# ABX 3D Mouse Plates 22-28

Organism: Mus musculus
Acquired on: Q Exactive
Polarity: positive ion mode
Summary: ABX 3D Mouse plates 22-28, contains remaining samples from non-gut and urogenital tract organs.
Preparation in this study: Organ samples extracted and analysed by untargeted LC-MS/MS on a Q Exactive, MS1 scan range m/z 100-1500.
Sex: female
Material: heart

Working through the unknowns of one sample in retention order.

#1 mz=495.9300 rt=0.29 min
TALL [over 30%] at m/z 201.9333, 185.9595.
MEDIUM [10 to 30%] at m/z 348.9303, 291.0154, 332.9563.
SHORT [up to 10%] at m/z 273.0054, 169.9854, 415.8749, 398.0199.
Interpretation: Likely inorganic or metal-containing ion. (p = 0.80)

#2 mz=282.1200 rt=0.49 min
TALL [over 30%] at m/z 120.0806 [C8H10N+], 138.0217, 150.0773 [C6H8N5+].
MEDIUM [10 to 30%] at m/z 121.0838.
SHORT [up to 10%] at m/z 238.0503, 241.8973, 151.9845, 130.0649, 107.1151, 159.9646.
Interpretation: Tentatively 1-Methyladenosine, Cn1cnc2c(ncn2C2OC(CO)C(O)C2O)c1=N (C11H15N5O4, [M+H]+). (p = 0.54).
Structure candidates for C11H15N5O4 [M+H]+, most likely first: 1-Methyladenosine, Cn1cnc2c(ncn2C2OC(CO)C(O)C2O)c1=N: 0.54; N6-Methyladenosine, CNc1ncnc2c1ncn2C1OC(CO)C(O)C1O: 0.09; something else: 0.37

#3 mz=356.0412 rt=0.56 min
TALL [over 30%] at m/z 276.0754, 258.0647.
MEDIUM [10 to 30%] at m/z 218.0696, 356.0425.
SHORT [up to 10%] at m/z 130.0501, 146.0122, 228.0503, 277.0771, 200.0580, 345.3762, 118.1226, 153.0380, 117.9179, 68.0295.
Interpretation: Precursor loses HPO3 to 276.0754, H3PO4 to 258.0647. By mass alone: 130.0501 C5H8NO3+, 118.1226 C6H16NO+.

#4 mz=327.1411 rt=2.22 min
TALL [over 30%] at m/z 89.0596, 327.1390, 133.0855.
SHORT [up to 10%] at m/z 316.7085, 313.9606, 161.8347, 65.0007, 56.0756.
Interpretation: Tentative formulas, best first: C14H24NaO7+ 0.10. By mass alone: 133.0855 C6H13O3+, 89.0596 C4H9O2+. Commonly read as 133.0855 (polyethylene glycol unit), 89.0596 (polyethylene glycol unit), though other structures fit.

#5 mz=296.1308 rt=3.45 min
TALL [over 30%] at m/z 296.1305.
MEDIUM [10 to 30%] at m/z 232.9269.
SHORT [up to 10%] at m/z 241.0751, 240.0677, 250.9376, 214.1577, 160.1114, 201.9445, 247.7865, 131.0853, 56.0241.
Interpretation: Precursor loses C4H8 to 240.0677. By mass alone: 160.1114 C11H14N+, 131.0853 C10H11+.

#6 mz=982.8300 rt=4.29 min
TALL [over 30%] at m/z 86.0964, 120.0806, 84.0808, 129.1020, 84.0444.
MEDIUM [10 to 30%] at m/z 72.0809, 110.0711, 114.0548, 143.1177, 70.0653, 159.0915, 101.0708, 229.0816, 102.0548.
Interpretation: By mass alone: 159.0915 C10H11N2+, 143.1177 C7H15N2O+, 129.1020 C6H13N2O+, 120.0806 C8H10N+, 114.0548 C5H8NO2+, 110.0711 C5H8N3+, 102.0548 C4H8NO2+, 101.0708 C4H9N2O+, 86.0964 C5H12N+, 84.0808 C5H10N+, 84.0444 C4H6NO+, 72.0809 C4H10N+, 70.0653 C4H8N+. Commonly read as 120.0806 (phenylalanine immonium), 110.0711 (histidine immonium), 86.0964 (leucine or isoleucine immonium), though other structures fit.

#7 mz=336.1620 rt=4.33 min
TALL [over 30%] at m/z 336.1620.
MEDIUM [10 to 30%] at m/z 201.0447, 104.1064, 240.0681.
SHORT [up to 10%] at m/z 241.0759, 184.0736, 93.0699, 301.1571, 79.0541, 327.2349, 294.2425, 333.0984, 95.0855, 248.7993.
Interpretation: Tentative formulas, best first: C18H26NO3S+ 0.27. By mass alone: 104.1064 C5H14NO+, 95.0855 C7H11+, 93.0699 C7H9+, 79.0541 C6H7+. Commonly read as 104.1064 (choline), though other structures fit.

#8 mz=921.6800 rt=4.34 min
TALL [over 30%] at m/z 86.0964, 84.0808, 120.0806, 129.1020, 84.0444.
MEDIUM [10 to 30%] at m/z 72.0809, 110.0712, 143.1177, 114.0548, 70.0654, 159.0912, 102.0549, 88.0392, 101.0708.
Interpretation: By mass alone: 159.0912 C10H11N2+, 143.1177 C7H15N2O+, 129.1020 C6H13N2O+, 120.0806 C8H10N+, 114.0548 C5H8NO2+, 110.0712 C5H8N3+, 102.0549 C4H8NO2+, 101.0708 C4H9N2O+, 88.0392 C3H6NO2+, 86.0964 C5H12N+, 84.0808 C5H10N+, 84.0444 C4H6NO+, 72.0809 C4H10N+, 70.0654 C4H8N+. Commonly read as 120.0806 (phenylalanine immonium), 110.0712 (histidine immonium), 86.0964 (leucine or isoleucine immonium), though other structures fit.

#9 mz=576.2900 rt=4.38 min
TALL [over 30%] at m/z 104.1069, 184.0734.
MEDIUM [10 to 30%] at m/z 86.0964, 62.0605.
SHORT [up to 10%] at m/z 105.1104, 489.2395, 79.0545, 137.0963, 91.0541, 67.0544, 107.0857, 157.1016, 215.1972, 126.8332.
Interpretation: Tentative formulas, best first: C29H42N3O9+ 0.30; C27H47NO10P+ 0.10. By mass alone: 157.1016 C12H13+, 137.0963 C9H13O+, 107.0857 C8H11+, 104.1069 C5H14NO+, 91.0541 C7H7+, 86.0964 C5H12N+, 79.0545 C6H7+, 67.0544 C5H7+, 62.0605 C2H8NO+. Commonly read as 104.1069 (choline), though other structures fit.

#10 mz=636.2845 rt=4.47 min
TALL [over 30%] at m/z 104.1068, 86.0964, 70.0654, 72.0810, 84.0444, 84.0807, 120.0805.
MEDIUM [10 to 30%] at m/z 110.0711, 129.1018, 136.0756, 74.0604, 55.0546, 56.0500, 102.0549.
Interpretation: By mass alone: 136.0756 C8H10NO+, 129.1018 C6H13N2O+, 120.0805 C8H10N+, 110.0711 C5H8N3+, 104.1068 C5H14NO+, 102.0549 C4H8NO2+, 86.0964 C5H12N+, 84.0807 C5H10N+, 84.0444 C4H6NO+, 74.0604 C3H8NO+, 72.0810 C4H10N+, 70.0654 C4H8N+, 56.0500 C3H6N+, 55.0546 C4H7+. Commonly read as 136.0756 (tyrosine immonium), 120.0805 (phenylalanine immonium), 110.0711 (histidine immonium), though other structures fit.

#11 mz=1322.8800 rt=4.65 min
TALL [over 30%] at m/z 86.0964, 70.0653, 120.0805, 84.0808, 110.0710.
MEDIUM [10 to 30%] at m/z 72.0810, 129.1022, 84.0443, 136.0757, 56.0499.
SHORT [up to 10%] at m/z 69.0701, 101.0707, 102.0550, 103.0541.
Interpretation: By mass alone: 136.0757 C8H10NO+, 129.1022 C6H13N2O+, 120.0805 C8H10N+, 110.0710 C5H8N3+, 86.0964 C5H12N+, 84.0808 C5H10N+, 84.0443 C4H6NO+, 72.0810 C4H10N+, 70.0653 C4H8N+, 69.0701 C5H9+, 56.0499 C3H6N+. Commonly read as 136.0757 (tyrosine immonium), 120.0805 (phenylalanine immonium), 110.0710 (histidine immonium), though other structures fit.

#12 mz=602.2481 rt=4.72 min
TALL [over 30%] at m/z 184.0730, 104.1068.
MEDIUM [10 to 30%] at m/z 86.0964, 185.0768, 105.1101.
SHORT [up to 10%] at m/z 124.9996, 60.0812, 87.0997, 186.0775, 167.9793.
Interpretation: By mass alone: 104.1068 C5H14NO+, 86.0964 C5H12N+, 60.0812 C3H10N+. Commonly read as 104.1068 (choline), though other structures fit.

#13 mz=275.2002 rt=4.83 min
TALL [over 30%] at m/z 275.2000 [C18H27O2+ (precursor)].
MEDIUM [10 to 30%] at m/z 179.1060 [C11H15O2+ (C7H12 lost)], 147.1165 [C11H15+], 133.1012 [C10H13+], 105.0697 [C8H9+], 119.0853 [C9H11+].
SHORT [up to 10%] at m/z 145.1013 [C11H13+], 257.1888 [C18H25O+ (H2O lost)], 71.0856 [C5H11+], 161.0962 [C11H13O+], 95.0858 [C7H11+], 91.0542 [C7H7+], 107.0858 [C8H11+], 131.0852 [C10H11+].
Interpretation: The ion is C18H27O2+. (p = 1.00)

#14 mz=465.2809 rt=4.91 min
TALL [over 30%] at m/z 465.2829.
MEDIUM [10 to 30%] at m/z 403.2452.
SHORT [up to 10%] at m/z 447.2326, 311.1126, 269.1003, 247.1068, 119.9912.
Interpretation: Tentative composition C24H42NaO7+. A better scan would help confirm this.

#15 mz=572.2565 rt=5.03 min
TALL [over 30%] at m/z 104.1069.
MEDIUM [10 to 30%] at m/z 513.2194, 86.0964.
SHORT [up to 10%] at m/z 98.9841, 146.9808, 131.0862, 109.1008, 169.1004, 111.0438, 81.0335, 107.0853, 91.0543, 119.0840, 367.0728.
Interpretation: By mass alone: 169.1004 C13H13+, 111.0438 C6H7O2+, 109.1008 C8H13+, 107.0853 C8H11+, 104.1069 C5H14NO+, 91.0543 C7H7+, 86.0964 C5H12N+, 81.0335 C5H5O+. Commonly read as 104.1069 (choline), 86.0964 (leucine or isoleucine immonium), though other structures fit.

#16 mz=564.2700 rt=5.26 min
TALL [over 30%] at m/z 503.2154 [C25H37NaO7P+ (C2H7NO lost)], 104.1069 [C5H14NO+], 485.2078.
MEDIUM [10 to 30%] at m/z 120.9661, 176.9918 [C3H7NaO5P+], 423.2507, 184.0734, 195.0024 [C3H9NaO6P+], 546.2576 [C27H42NNaO7P+ (H2O lost)].
SHORT [up to 10%] at m/z 405.2390, 145.9985 [C2H6NNaO3P+], 487.5157, 304.6866, 91.0540 [C7H7+].
Interpretation: Tentative composition C27H44NNaO8P+. (p = 0.57)

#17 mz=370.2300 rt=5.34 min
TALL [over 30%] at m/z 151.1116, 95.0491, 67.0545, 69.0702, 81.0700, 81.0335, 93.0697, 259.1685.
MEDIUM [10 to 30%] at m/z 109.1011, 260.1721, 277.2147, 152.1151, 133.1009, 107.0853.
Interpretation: By mass alone: 151.1116 C10H15O+, 133.1009 C10H13+, 109.1011 C8H13+, 107.0853 C8H11+, 95.0491 C6H7O+, 93.0697 C7H9+, 81.0700 C6H9+, 81.0335 C5H5O+, 69.0702 C5H9+, 67.0545 C5H7+.

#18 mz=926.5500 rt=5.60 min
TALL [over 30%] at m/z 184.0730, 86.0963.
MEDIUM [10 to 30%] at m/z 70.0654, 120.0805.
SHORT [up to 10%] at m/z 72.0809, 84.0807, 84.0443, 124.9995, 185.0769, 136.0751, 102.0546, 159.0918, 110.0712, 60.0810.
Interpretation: By mass alone: 120.0805 C8H10N+, 86.0963 C5H12N+, 84.0807 C5H10N+, 84.0443 C4H6NO+, 72.0809 C4H10N+, 70.0654 C4H8N+. Commonly read as 70.0654 (proline immonium), though other structures fit.

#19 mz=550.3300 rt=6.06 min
TALL [over 30%] at m/z 86.0964 [C5H12N+], 550.3294 [C30H49NO6P+ (precursor)], 163.0156 [C5H8O4P+].
MEDIUM [10 to 30%] at m/z 104.1068 [C5H14NO+], 184.0736 [C5H15NO4P+], 124.9999 [C2H6O4P+].
SHORT [up to 10%] at m/z 93.0699 [C7H9+], 79.0543 [C6H7+], 120.9662, 167.7919.
Interpretation: Tentative composition C30H49NO6P+. (p = 0.64).
Structure candidates for C30H49NO6P [M]+, most likely first: CCC=CCC=CCC=CCC=CCC=CCC=CCCC(=O)OCC1COP(=O)(OCC[N+](C)(C)C)O1 (in silico): 0.09; something else: 0.91

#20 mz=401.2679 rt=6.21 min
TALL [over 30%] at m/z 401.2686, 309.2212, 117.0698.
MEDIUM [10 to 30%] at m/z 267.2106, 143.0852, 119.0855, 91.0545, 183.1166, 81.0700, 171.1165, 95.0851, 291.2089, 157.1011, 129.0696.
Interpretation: By mass alone: 171.1165 C13H15+, 157.1011 C12H13+, 143.0852 C11H11+, 129.0696 C10H9+, 119.0855 C9H11+, 117.0698 C9H9+, 95.0851 C7H11+, 91.0545 C7H7+, 81.0700 C6H9+. Commonly read as 91.0545 (benzyl or tropylium), though other structures fit.

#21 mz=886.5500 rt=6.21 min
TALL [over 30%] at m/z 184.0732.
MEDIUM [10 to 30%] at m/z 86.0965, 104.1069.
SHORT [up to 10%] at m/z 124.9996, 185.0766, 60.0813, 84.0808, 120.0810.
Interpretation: By mass alone: 104.1069 C5H14NO+, 86.0965 C5H12N+.

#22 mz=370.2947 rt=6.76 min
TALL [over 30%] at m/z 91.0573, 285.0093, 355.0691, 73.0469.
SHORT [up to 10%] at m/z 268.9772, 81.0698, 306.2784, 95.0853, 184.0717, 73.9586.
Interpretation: Likely siloxane background ion. (p = 0.95)

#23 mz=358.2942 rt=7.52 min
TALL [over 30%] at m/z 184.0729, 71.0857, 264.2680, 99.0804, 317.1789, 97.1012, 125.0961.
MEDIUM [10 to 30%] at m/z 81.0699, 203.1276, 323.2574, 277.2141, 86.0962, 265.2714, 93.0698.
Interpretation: Precursor loses H2O + NH3 to 323.2574. By mass alone: 125.0961 C8H13O+, 99.0804 C6H11O+, 97.1012 C7H13+, 93.0698 C7H9+, 86.0962 C5H12N+, 81.0699 C6H9+, 71.0857 C5H11+.

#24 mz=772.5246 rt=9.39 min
TALL [over 30%] at m/z 184.0730.
MEDIUM [10 to 30%] at m/z 86.0964 [C5H12N+], 162.9555.
SHORT [up to 10%] at m/z 378.4012, 327.9652, 416.8428.
Interpretation: Tentative composition C43H76NNaO7P+. This ion alone may not settle the call. (p = 0.88)

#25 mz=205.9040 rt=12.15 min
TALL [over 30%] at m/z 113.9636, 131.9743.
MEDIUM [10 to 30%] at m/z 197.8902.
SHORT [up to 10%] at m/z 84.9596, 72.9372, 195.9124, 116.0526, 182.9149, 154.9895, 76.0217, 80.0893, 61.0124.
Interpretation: Likely inorganic or metal-containing ion. (p = 0.80)
